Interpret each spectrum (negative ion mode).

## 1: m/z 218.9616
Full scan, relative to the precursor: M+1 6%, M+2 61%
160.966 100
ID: Composition C8H5Cl2O3-; not identified further. This scan alone may not settle the call. Much of the strong signal is not assigned to this ion. Eluted at 40.5 min. Collision energy 35.

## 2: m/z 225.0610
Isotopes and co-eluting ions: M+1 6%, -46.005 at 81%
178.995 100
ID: Best ion formula, uncertain: C7H13O8-. Much of the strong signal is not assigned to this ion. Eluted at 40.5 min. Collision energy 35.

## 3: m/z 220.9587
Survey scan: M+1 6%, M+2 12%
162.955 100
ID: Composition C8H5Cl2O3-; not identified further. What was isolated is the M+2 isotope of that ion. Eluted at 40.5 min. Collision energy 35.

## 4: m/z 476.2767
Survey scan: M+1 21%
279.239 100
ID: Composition C23H43NO7P-; not identified further. This scan alone may not settle the call. Eluted at 40.5 min. Collision energy 35.

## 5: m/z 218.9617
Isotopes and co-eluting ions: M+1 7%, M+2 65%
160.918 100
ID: Composition C8H5Cl2O3-; not identified further. This scan alone may not settle the call. Much of the strong signal is not assigned to this ion. Eluted at 40.5 min. Collision energy 35.

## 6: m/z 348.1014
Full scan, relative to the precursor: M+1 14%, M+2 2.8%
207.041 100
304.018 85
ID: Tentatively Ampicillin, CC1(C)SC2C(NC(=O)C(N)c3ccccc3)C(=O)N2C1C(=O)O or a related isomer (C16H19N3O4S, [M-H]-). This scan alone may not settle the call. (p = 0.56). Eluted at 40.5 min. Collision energy 35.
Structure candidates for C16H19N3O4S [M-H]-, most likely first: Ampicillin, CC1(C)SC2C(NC(=O)C(N)c3ccccc3)C(=O)N2C1C(=O)O (0.56); CC1(C)SC2CN(NC(=O)Cc3ccccc3)C(=O)N2C1C(=O)O (0.06); Penicillin T, CC1(C)SC2C(NC(=O)Cc3ccc(N)cc3)C(=O)N2C1C(=O)O (0.06); cephradine, CC1=C(C(=O)O)N2C(=O)C(NC(=O)C(N)C3=CCC=CC3)C2SC1 (0.04); other (0.28)
Peak assignments: 207.041 C9H7N2O4-

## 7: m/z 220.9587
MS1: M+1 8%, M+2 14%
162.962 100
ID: Composition C8H5Cl2O3-; not identified further. What was isolated is the M+2 isotope of that ion. Eluted at 40.5 min. Collision energy 35.

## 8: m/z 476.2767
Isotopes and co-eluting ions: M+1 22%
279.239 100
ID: Composition C23H43NO7P-; not identified further. This scan alone may not settle the call. Eluted at 40.5 min. Collision energy 35.

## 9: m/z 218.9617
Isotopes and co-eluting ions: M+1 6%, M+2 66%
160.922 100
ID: Composition C8H5Cl2O3-; not identified further. This scan alone may not settle the call. Much of the strong signal is not assigned to this ion. Eluted at 40.5 min. Collision energy 35.

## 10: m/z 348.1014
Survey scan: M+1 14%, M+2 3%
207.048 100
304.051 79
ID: Tentatively Ampicillin, CC1(C)SC2C(NC(=O)C(N)c3ccccc3)C(=O)N2C1C(=O)O or a related isomer (C16H19N3O4S, [M-H]-). This scan alone may not settle the call. (p = 0.68). Eluted at 40.5 min. Collision energy 35.
Structure candidates for C16H19N3O4S [M-H]-, most likely first: Ampicillin, CC1(C)SC2C(NC(=O)C(N)c3ccccc3)C(=O)N2C1C(=O)O (0.68); Penicillin T, CC1(C)SC2C(NC(=O)Cc3ccc(N)cc3)C(=O)N2C1C(=O)O (0.03); other (0.29)
Peak assignments: 207.048 C11H11O2S-

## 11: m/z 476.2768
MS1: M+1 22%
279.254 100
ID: Probably LPE 18:2, C23H44NO7P, as [M-H]-. This scan alone may not settle the call. (p = 0.73). Eluted at 40.5 min. Collision energy 35.

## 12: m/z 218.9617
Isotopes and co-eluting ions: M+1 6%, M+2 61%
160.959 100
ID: Composition C8H5Cl2O3-; not identified further. Much of the strong signal is not assigned to this ion. Eluted at 40.6 min. Collision energy 35.

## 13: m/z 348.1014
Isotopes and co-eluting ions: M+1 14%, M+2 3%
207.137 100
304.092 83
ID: Best ion formula, uncertain: C16H18N3O4S-. This scan alone may not settle the call. Eluted at 40.6 min. Collision energy 35.

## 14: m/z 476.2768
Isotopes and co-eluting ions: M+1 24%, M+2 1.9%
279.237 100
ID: Composition C23H43NO7P-; not identified further. This scan alone may not settle the call. Eluted at 40.6 min. Collision energy 35.

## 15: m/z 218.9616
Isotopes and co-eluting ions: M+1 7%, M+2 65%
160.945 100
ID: Best ion formula, uncertain: C8H5Cl2O3-. This scan alone may not settle the call. Much of the strong signal is not assigned to this ion. Eluted at 40.6 min. Collision energy 35.

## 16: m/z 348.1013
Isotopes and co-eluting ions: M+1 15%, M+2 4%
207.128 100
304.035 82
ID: Best ion formula, uncertain: C16H18N3O4S-. This scan alone may not settle the call. Eluted at 40.6 min. Collision energy 35.

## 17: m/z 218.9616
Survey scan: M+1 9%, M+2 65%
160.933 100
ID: Best ion formula, uncertain: C8H5Cl2O3-. Much of the strong signal is not assigned to this ion. Eluted at 40.6 min. Collision energy 35.

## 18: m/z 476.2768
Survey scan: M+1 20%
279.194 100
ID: Probably LPE 18:2, C23H44NO7P, as [M-H]-. This scan alone may not settle the call. (p = 0.73). Eluted at 40.6 min. Collision energy 35.
Peak assignments: 279.194 C17H27O3-

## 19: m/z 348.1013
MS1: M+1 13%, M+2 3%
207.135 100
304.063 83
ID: Best ion formula, uncertain: C16H18N3O4S-. This scan alone may not settle the call. Much of the strong signal is not assigned to this ion. Eluted at 40.6 min. Collision energy 35.

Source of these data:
Listed for the study as a whole: Jatropha curcas, blank sample
Acquired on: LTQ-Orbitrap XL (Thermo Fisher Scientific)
Sample: dev stage: stage 2; tissue: fruit; isolate: KDRI2022_SE15_JC0002; organism: Jatropha curcas
Title: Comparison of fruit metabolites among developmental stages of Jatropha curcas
